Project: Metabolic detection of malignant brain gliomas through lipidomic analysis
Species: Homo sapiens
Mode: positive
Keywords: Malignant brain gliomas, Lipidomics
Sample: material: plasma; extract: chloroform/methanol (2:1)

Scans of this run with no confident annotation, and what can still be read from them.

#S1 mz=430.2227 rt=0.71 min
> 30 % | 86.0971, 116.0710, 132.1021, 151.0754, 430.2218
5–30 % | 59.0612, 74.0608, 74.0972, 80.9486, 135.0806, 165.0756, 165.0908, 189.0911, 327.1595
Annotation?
Ion formula probably C24H32NO6+.
Peaks: 430.2218 = C24H32NO6+ precursor | 327.1595 = C20H23O4+ (C4H9NO2 lost) | 189.0911 = C12H13O2+ | 165.0908 = C10H13O2+ | 165.0756 = C6H13O5+ | 151.0754 = C9H11O2+ | 135.0806 = C9H11O+ | 132.1021 = C6H14NO2+ | 116.0710 = C5H10NO2+ | 86.0971 = C5H12N+ | 74.0972 = C4H12N+ | 74.0608 = C3H8NO+

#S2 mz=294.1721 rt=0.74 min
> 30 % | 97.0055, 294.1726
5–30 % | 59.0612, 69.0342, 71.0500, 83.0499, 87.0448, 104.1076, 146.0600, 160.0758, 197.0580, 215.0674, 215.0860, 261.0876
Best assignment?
Low-mass fragments fit 104.1076 C5H14NO+, 87.0448 C4H7O2+, 83.0499 C5H7O+, 71.0500 C4H7O+, 69.0342 C4H5O+, 59.0612 C2H7N2+. Often a marker: 104.1076 (choline); isomers are possible.

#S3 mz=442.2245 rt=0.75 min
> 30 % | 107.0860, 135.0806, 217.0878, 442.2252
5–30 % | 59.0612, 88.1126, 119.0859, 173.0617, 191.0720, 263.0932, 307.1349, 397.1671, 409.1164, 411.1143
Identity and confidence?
Losses from the precursor: C2H7N to 397.1671. Low-mass fragments fit 119.0859 C9H11+, 107.0860 C8H11+, 88.1126 C5H14N+, 59.0612 C2H7N2+.
